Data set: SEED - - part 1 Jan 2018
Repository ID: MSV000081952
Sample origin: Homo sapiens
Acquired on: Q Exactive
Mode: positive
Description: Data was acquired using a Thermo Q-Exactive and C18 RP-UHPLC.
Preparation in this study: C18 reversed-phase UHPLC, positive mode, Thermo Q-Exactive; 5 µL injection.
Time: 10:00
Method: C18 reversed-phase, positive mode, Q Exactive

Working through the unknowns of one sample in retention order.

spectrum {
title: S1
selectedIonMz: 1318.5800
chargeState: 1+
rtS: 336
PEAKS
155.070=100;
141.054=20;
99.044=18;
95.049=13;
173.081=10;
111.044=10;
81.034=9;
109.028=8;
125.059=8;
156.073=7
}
By mass alone: 155.070 C8H11O3+, 111.044 C6H7O2+, 99.044 C5H7O2+, 81.034 C5H5O+.

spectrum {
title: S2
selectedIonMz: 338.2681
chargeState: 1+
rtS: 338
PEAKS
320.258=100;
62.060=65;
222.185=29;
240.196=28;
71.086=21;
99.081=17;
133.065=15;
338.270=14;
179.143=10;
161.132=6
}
Likely the lipid NAE 18:3;O (C20H35NO3, [M+H]+). Confidence 0.79.
Peak formulas, by exact mass: 338.270 C20H36NO3+ (precursor); 320.258 C20H34NO2+ loss of H2O; 240.196 C14H26NO2+ loss of C6H10O; 222.185 C14H24NO+ loss of C6H12O2; 179.143 C12H19O+ loss of C8H17NO2; 161.132 C12H17+ loss of C8H19NO3; 133.065 C9H9O+; 99.081 C6H11O+; 71.086 C5H11+; 62.060 C2H8NO+

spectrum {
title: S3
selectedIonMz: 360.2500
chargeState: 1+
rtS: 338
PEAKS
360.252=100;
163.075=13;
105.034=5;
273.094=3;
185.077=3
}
Likely the lipid NAE 18:3;O (C20H35NO3, [M+Na]+). Another ion of the same compound would help confirm this. Confidence 0.76.
Peak formulas, by exact mass: 360.252 C20H35NNaO3+ (precursor); 163.075 C10H11O2+ loss of C10H24NNaO; 105.034 C7H5O+

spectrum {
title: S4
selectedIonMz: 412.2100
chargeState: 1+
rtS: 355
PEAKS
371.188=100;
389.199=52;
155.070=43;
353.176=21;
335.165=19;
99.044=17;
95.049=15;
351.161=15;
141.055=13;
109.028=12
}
By mass alone: 155.070 C8H11O3+, 141.055 C7H9O3+, 99.044 C5H7O2+, 95.049 C6H7O+.

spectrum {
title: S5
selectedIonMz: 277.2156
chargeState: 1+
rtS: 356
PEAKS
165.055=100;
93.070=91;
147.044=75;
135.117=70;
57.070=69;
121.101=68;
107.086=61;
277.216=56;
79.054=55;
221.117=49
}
Composition C18H29O2+; not identified further. Confidence 1.00.
Peak formulas, by exact mass: 277.216 C18H29O2+ (precursor); 135.117 C10H15+ loss of C8H14O2; 121.101 C9H13+ loss of C9H16O2; 107.086 C8H11+ loss of C10H18O2; 93.070 C7H9+ loss of C11H20O2; 79.054 C6H7+ loss of C12H22O2; 57.070 C4H9+

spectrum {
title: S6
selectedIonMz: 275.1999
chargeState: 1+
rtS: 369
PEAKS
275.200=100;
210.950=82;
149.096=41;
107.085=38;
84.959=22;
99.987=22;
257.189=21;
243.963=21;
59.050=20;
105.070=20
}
Ion C18H27O2+, likely [M+H]+ of C18H26O2; structure open. Confidence 0.77.
Chance of each structure for C18H26O2 [M+H]+: Nandrolone, CC12CCC3C4CCC(=O)C=C4CCC3C1CCC2O: 0.39; something else: 0.61
Peak formulas, by exact mass: 275.200 C18H27O2+ (precursor); 257.189 C18H25O+ loss of H2O; 149.096 C10H13O+ loss of C8H14O; 107.085 C8H11+ loss of C10H16O2; 105.070 C8H9+ loss of C10H18O2; 59.050 C3H7O+

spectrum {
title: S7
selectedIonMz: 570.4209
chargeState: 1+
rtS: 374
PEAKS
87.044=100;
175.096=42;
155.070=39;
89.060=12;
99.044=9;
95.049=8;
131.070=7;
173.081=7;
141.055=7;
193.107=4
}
By mass alone: 155.070 C8H11O3+, 141.055 C7H9O3+, 99.044 C5H7O2+, 95.049 C6H7O+, 89.060 C4H9O2+, 87.044 C4H7O2+. Ranked ion formulas (unconfirmed): C28H60NO10+ 0.35.

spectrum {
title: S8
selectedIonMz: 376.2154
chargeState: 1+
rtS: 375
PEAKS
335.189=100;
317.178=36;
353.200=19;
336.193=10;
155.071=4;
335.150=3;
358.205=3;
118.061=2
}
Ranked ion formulas (unconfirmed): C18H34NO5S+ 0.52. Top candidate: [M+H]+ of C18H33NO5S. Under C18H34NO5S+: main product ions: 335.189 C16H31O5S+, 317.178 C16H29O4S+.

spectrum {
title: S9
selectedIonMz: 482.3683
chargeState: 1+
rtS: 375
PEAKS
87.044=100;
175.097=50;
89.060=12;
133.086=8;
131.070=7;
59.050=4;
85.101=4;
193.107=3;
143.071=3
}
Tentatively CCCCCCCCCCOCCOCCOCCOCCOCCOCCOC(C)=O or a related isomer (C24H48O8, [M+NH4]+). Confidence 0.63.
Chance of each structure for C24H48O8 [M+NH4]+: CCCCCCCCCCOCCOCCOCCOCCOCCOCCOC(C)=O: 0.63; something else: 0.37
Peak formulas, by exact mass: 175.097 C8H15O4+; 133.086 C6H13O3+; 131.070 C6H11O3+; 89.060 C4H9O2+; 87.044 C4H7O2+; 59.050 C3H7O+

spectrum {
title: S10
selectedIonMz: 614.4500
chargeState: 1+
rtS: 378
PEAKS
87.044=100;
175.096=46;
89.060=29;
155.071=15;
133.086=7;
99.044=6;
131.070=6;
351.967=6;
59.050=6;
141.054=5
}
By mass alone: 155.071 C8H11O3+, 133.086 C6H13O3+, 131.070 C6H11O3+, 99.044 C5H7O2+, 89.060 C4H9O2+, 87.044 C4H7O2+, 59.050 C3H7O+. Commonly read as 89.060 (polyethylene glycol unit), though other structures fit.

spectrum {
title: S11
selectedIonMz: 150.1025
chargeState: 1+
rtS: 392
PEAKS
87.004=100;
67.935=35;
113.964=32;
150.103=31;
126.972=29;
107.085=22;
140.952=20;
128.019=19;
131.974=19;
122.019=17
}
Best ion formula, uncertain: C8H12N3+. This spectrum alone may not be enough to confirm it. Some main peaks are unassigned, so the spectrum may be mixed.

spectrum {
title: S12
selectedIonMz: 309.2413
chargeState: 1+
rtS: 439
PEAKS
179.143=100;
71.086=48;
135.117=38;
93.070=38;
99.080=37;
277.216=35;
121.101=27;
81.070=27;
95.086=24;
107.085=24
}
A weak lead: FA 18:3;O methyl ester, C19H32O3, [M+H]+. Confidence 0.65.
Peak formulas, by exact mass: 277.216 C18H29O2+ loss of CH4O; 179.143 C12H19O+ loss of C7H14O2; 135.117 C10H15+ loss of C9H18O3; 121.101 C9H13+ loss of C10H20O3; 107.085 C8H11+; 99.080 C6H11O+; 95.086 C7H11+; 93.070 C7H9+; 81.070 C6H9+; 71.086 C5H11+

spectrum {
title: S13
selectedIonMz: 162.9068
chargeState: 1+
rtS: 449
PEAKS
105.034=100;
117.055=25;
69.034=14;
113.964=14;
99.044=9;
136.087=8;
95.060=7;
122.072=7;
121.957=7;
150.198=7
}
Unknown.

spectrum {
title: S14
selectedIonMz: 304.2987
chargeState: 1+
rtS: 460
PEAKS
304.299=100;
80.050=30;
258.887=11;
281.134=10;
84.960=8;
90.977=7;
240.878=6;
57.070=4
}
[M]+ of C21H38N; probably Cetylpyridinium, CCCCCCCCCCCCCCCC[n+]1ccccc1 or a near isomer.

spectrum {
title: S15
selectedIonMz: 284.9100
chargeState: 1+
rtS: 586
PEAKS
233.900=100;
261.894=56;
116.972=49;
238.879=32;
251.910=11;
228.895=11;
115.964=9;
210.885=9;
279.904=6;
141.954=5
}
Likely inorganic or metal-containing ion. Confidence 0.80.

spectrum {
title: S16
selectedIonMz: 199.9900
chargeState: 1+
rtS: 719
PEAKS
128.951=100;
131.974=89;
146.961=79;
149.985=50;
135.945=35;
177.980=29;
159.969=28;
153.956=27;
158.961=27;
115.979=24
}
Likely inorganic or metal-containing ion. Confidence 0.80.

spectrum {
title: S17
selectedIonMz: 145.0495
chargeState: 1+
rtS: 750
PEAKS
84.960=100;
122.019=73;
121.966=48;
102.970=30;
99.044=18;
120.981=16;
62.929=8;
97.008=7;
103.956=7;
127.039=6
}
Best ion formula, uncertain: C6H9O4+. Some main peaks are unassigned, so the spectrum may be mixed.
